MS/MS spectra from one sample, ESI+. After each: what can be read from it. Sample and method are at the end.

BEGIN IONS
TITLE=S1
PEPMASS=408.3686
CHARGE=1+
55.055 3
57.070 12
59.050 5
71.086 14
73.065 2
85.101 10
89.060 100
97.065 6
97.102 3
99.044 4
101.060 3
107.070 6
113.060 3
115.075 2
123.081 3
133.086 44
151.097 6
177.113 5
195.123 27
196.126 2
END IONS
[M+NH4]+ of C22H46O5; a weak lead is 2-[2-[2-(2-tetradecoxyethoxy)ethoxy]ethoxy]ethanol, CCCCCCCCCCCCCCOCCOCCOCCOCCO or something close to it. Class: Organooxygen compounds. (p = 0.62). RT = 433 s.
Candidates for C22H46O5 [M+NH4]+, with the chance of each: 2-[2-[2-(2-tetradecoxyethoxy)ethoxy]ethoxy]ethanol, CCCCCCCCCCCCCCOCCOCCOCCOCCO (62%); something else (38%)
Peaks: 57.070 C4H9+; 59.050 C3H7O+; 71.086 C5H11+; 85.101 C6H13+; 97.065 C6H9O+; 107.070 C4H11O3+; 151.097 C6H15O4+; 195.123 C8H19O5+

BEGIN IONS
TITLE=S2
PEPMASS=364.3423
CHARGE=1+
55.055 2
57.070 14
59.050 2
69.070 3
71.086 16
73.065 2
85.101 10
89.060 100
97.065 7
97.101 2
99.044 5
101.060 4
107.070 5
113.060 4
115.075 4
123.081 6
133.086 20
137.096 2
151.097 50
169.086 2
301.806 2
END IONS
[M+NH4]+ of C20H42O4; a weak lead is 2-[2-(2-tetradecoxyethoxy)ethoxy]ethanol, CCCCCCCCCCCCCCOCCOCCOCCO or something close to it. Class: Organooxygen compounds. (p = 0.57). RT = 433 s.
Candidates for C20H42O4 [M+NH4]+, with the chance of each: 2-[2-(2-tetradecoxyethoxy)ethoxy]ethanol, CCCCCCCCCCCCCCOCCOCCOCCO (57%); something else (43%)
Peaks: 57.070 C4H9+; 71.086 C5H11+; 85.101 C6H13+; 97.065 C6H9O+; 99.044 C5H7O2+; 101.060 C5H9O2+; 107.070 C4H11O3+; 151.097 C6H15O4+

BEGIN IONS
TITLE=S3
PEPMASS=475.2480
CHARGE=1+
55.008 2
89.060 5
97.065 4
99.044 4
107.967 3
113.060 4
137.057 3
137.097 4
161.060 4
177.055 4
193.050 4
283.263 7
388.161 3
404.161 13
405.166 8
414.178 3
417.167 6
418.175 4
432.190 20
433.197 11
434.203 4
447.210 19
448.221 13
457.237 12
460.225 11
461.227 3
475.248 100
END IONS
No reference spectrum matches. No confident formula. Mass differences fit H2O to 457.237. Fragments with one fitting formula: 113.060 C6H9O2+, 99.044 C5H7O2+, 97.065 C6H9O+, 89.060 C4H9O2+. RT = 435 s

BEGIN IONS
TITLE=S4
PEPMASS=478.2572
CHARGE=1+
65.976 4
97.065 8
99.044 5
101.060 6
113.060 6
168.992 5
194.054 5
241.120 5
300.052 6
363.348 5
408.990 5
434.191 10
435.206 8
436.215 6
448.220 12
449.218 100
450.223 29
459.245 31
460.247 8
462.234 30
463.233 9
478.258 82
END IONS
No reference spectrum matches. No confident formula. Fragments with one fitting formula: 113.060 C6H9O2+, 101.060 C5H9O2+, 97.065 C6H9O+. RT = 436 s

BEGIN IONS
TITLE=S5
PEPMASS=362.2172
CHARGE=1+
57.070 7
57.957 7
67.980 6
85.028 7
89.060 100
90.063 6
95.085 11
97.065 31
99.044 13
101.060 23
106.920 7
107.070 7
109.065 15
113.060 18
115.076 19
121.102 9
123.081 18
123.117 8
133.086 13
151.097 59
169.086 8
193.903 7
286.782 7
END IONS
Ion C17H32NO7+, likely [M+NH4]+ of C17H28O7; structure open. (p = 0.73). RT = 438 s.
Peaks: 57.070 C4H9+; 85.028 C4H5O2+; 89.060 C4H9O2+; 95.085 C7H11+; 97.065 C6H9O+; 99.044 C5H7O2+; 101.060 C5H9O2+; 107.070 C4H11O3+; 109.065 C7H9O+; 113.060 C6H9O2+; 115.076 C6H11O2+; 121.102 C9H13+; 123.117 C9H15+; 133.086 C6H13O3+; 151.097 C6H15O4+; 169.086 C9H13O3+

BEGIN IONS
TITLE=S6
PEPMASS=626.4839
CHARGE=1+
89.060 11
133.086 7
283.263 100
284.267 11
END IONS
Likely CCCCCCCCCCCCCCCC(=O)OCCOCCOCCOCCOCCOCCOCCOCCO or a close isomer (C32H64O10, [M+NH4]+). (p = 0.79). RT = 443 s.
Candidates for C32H64O10 [M+NH4]+, with the chance of each: CCCCCCCCCCCCCCCC(=O)OCCOCCOCCOCCOCCOCCOCCOCCO (79%); something else (21%)
Peaks: 89.060 C4H9O2+; 133.086 C6H13O3+; 283.263 C18H35O2+

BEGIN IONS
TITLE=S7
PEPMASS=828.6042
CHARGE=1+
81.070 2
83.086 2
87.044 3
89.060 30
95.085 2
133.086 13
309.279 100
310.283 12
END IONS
[M+NH4]+ of C42H82O14; a weak lead is CCCCCCCCC=CCCCCCCCC(=O)OCCOCCOCCOCCOCCOCCOCCOCCOCCOCCOCCOCCO or something close to it. (p = 0.69). RT = 443 s.
Candidates for C42H82O14 [M+NH4]+, with the chance of each: CCCCCCCCC=CCCCCCCCC(=O)OCCOCCOCCOCCOCCOCCOCCOCCOCCOCCOCCOCCO (69%); something else (31%)
Peaks: 89.060 C4H9O2+; 133.086 C6H13O3+; 309.279 C20H37O2+

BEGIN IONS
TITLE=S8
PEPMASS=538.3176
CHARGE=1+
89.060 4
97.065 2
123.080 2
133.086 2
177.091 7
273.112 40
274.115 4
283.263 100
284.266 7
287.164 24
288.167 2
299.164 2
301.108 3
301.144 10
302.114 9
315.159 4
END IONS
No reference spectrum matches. Tentative formulas, best first: C32H44NO6+ (score 0.73, explains 86%). Assuming C32H44NO6+: peaks explained: 315.159 C19H23O4+, 301.144 C18H21O4+, 287.164 C18H23O3+, 283.263 C18H35O2+, 273.112 C16H17O4+, 177.091 C11H13O2+. RT = 444 s

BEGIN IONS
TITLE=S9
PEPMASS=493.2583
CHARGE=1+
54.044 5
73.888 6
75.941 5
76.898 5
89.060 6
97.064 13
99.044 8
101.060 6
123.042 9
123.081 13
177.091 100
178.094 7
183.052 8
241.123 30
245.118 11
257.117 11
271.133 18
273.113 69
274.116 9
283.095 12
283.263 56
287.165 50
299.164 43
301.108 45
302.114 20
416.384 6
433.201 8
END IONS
Best ion formula, uncertain: C30H37O6+. This scan alone may not settle the call. (p = 0.82). RT = 445 s.
Peaks: 97.064 C6H9O+; 99.044 C5H7O2+; 101.060 C5H9O2+; 177.091 C11H13O2+; 241.123 C16H17O2+; 245.118 C15H17O3+; 257.117 C16H17O3+; 271.133 C17H19O3+; 273.113 C16H17O4+; 287.165 C18H23O3+; 299.164 C19H23O3+; 301.108 C17H17O5+; 433.201 C27H29O5+ (loss of C3H8O)

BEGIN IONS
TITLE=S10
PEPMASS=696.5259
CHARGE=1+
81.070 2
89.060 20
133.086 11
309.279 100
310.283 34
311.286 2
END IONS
[M+NH4]+ of C36H70O11; a weak lead is CCCCCCCCC=CCCCCCCCC(=O)OCCOCCOCCOCCOCCOCCOCCOCCOCCO or something close to it. Class: Fatty Acyls. (p = 0.65). RT = 447 s.
Candidates for C36H70O11 [M+NH4]+, with the chance of each: CCCCCCCCC=CCCCCCCCC(=O)OCCOCCOCCOCCOCCOCCOCCOCCOCCO (65%); something else (35%)
Peaks: 89.060 C4H9O2+; 133.086 C6H13O3+; 309.279 C20H37O2+

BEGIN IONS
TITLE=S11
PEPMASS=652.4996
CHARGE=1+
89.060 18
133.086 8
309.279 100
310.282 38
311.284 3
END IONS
[M+NH4]+ of C34H66O10; a weak lead is CCCCCCCCC=CCCCCCCCC(=O)OCCOCCOCCOCCOCCOCCOCCOCCO or something close to it. Class: Fatty Acyls. (p = 0.59). RT = 448 s.
Candidates for C34H66O10 [M+NH4]+, with the chance of each: CCCCCCCCC=CCCCCCCCC(=O)OCCOCCOCCOCCOCCOCCOCCOCCO (59%); something else (41%)
Peaks: 309.279 C20H37O2+

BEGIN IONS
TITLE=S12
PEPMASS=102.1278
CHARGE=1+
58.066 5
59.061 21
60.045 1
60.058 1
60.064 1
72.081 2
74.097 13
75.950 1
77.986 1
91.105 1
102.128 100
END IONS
Composition C6H16N+; not identified further. RT = 474 s

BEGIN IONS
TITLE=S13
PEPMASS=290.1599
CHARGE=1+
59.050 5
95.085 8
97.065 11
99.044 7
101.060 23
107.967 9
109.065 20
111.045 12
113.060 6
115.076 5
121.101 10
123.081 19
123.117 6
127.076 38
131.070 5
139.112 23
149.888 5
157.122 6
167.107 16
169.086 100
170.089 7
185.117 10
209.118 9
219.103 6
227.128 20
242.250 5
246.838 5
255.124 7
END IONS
Ion C13H24NO6+, likely [M+NH4]+ of C13H20O6; structure open. (p = 0.90). RT = 475 s.
Candidates for C13H20O6 [M+NH4]+, with the chance of each: 6,8-dioxotridecanedioic acid, O=C(O)CCCCC(=O)CC(=O)CCCCC(=O)O (5%); CCC1CC(=O)OC(C)CC(=O)OC(C)CC(=O)O1 (3%); CC(C)(CC(=O)CC(=O)CC(C)(C)C(=O)O)C(=O)O (in silico) (3%); something else (89%)
Peaks: 59.050 C3H7O+; 95.085 C7H11+; 97.065 C6H9O+; 99.044 C5H7O2+; 101.060 C5H9O2+; 109.065 C7H9O+; 111.045 C6H7O2+; 113.060 C6H9O2+; 115.076 C6H11O2+; 121.101 C9H13+; 123.117 C9H15+; 127.076 C7H11O2+; 131.070 C6H11O3+; 139.112 C9H15O+; 157.122 C9H17O2+; 167.107 C10H15O2+; 169.086 C9H13O3+; 185.117 C10H17O3+; 209.118 C12H17O3+ (loss of CH7NO3); 219.103 C13H15O3+ (loss of H9NO3); 227.128 C12H19O4+ (loss of CH5NO2)

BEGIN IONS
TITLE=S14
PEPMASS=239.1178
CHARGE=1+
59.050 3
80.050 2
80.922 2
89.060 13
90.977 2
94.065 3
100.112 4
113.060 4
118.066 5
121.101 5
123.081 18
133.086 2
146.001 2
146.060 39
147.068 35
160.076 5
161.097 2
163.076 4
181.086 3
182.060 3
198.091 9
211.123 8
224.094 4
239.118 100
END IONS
Ion C15H15N2O+, likely [M+H]+ of C15H14N2O; structure open. This scan alone may not settle the call. (p = 0.83). RT = 476 s.
Candidates for C15H14N2O [M+H]+, with the chance of each: 1-methyl-3-(pyridin-4-ylmethyl)-3H-indol-2-one, CN1C(=O)C(Cc2ccncc2)c2ccccc21 (8%); 1-methyl-3-(pyridin-3-ylmethyl)-3H-indol-2-one, CN1C(=O)C(Cc2cccnc2)c2ccccc21 (3%); something else (89%)
Peaks: 59.050 C3H7O+; 80.050 C5H6N+; 94.065 C6H8N+; 118.066 C8H8N+; 146.060 C9H8NO+ (loss of C6H7N); 147.068 C9H9NO+•; 160.076 C10H10NO+ (loss of C5H5N); 161.097 C11H13O+ (loss of C4H2N2); 182.060 C12H8NO+ (loss of C3H7N); 198.091 C13H12NO+ (loss of C2H3N); 211.123 C14H15N2+ (loss of CO); 239.118 precursor

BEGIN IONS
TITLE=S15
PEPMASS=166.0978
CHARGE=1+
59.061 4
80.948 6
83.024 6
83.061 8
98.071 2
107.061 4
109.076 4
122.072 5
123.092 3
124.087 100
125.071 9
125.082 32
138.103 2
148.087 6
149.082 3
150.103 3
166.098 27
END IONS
Ion C8H12N3O+, likely [M+H]+ of C8H11N3O; structure open. (p = 0.89). RT = 487 s.
Candidates for C8H11N3O [M+H]+, with the chance of each: N-(2,5-dimethylpyrimidin-4-yl)acetamide, CC(=O)Nc1nc(C)ncc1C (in silico) (9%); CC(=O)Nc1cnc(C)nc1C (in silico) (4%); CC(=O)Nc1nc(C)cnc1C (in silico) (4%); something else (83%)
Peaks: 83.024 C3H3N2O+ (loss of C5H9N); 83.061 C4H7N2+ (loss of C4H5NO); 107.061 C6H7N2+ (loss of C2H5NO); 109.076 C6H9N2+ (loss of C2H3NO); 122.072 C6H8N3+ (loss of C2H4O); 124.087 C6H10N3+ (loss of C2H2O); 125.071 C6H9N2O+ (loss of C2H3N); 148.087 C8H10N3+ (loss of H2O); 166.098 precursor

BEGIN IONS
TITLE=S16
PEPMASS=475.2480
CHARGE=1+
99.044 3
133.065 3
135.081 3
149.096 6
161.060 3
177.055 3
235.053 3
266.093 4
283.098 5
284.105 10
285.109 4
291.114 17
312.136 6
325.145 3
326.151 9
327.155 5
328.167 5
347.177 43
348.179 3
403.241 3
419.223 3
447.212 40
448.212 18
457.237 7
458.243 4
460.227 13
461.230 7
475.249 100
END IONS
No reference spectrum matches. No confident formula. Mass differences fit H2O to 457.237. Fragments with one fitting formula: 149.096 C10H13O+, 135.081 C9H11O+, 99.044 C5H7O2+. RT = 490 s

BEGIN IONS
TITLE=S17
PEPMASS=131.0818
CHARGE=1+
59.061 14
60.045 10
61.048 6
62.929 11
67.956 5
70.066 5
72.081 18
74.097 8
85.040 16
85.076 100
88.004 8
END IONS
Ion C5H11N2O2+, likely [M+H]+ of C5H10N2O2; structure open. Class: Carboxylic acids and derivatives. (p = 0.84). RT = 493 s.
Candidates for C5H10N2O2 [M+H]+, with the chance of each: O=C(O)C1CCCNN1 (20%); 1-amino-l-proline, NN1CCCC1C(=O)O (6%); piperazine-2-carboxylic acid, O=C(O)C1CNCCN1 (5%); something else (69%)
Peaks: 59.061 C2H7N2+ (loss of C3H4O2); 60.045 C2H6NO+ (loss of C3H5NO); 70.066 C4H8N+ (loss of CH3NO2); 72.081 C4H10N+ (loss of CHNO2); 85.040 C3H5N2O+ (loss of C2H6O); 85.076 C4H9N2+ (loss of CH2O2)

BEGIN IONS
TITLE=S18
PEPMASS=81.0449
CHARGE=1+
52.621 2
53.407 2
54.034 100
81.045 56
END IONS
Ion C4H5N2+, likely [M+H]+ of C4H4N2; structure open. This scan alone may not settle the call. (p = 0.90). RT = 499 s.
Candidates for C4H4N2 [M+H]+, with the chance of each: Pyrimidine, c1cncnc1 (30%); Pyrazine, c1cnccn1 (27%); Pyridazine, c1ccnnc1 (13%); something else (30%)
Peaks: 54.034 C3H4N+ (loss of HCN); 81.045 precursor

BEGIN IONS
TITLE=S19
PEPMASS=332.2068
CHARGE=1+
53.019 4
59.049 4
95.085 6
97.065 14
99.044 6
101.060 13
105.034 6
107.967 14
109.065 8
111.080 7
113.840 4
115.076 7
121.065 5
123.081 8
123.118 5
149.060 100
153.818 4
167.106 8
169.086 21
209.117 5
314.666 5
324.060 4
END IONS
Ion C16H30NO6+, likely [M+NH4]+ of C16H26O6; structure open. This scan alone may not settle the call. (p = 0.78). RT = 500 s.
Peaks: 59.049 C3H7O+; 95.085 C7H11+; 97.065 C6H9O+; 99.044 C5H7O2+; 101.060 C5H9O2+; 105.034 C7H5O+; 109.065 C7H9O+; 111.080 C7H11O+; 115.076 C6H11O2+; 121.065 C8H9O+; 123.118 C9H15+; 149.060 C9H9O2+; 167.106 C10H15O2+; 169.086 C9H13O3+

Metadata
Species: Homo sapiens
MS platform: Q Exactive
Study design: Human teeth were cut into three sections, two of which were bleached with hydrogen peroxide or peroxymonosulfate until a similar whiteness change, while the third stayed as non-bleached control. Metabolite profiles of the extracts were compared by LC-MS/MS to see how the two bleaching agents change tooth molecular composition.
Treatment: peroxymonosulfate bleaching
Material: tooth crown (enamel and dentin)
Method: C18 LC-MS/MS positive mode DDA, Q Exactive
Title: phase 3 300 human teeth samples
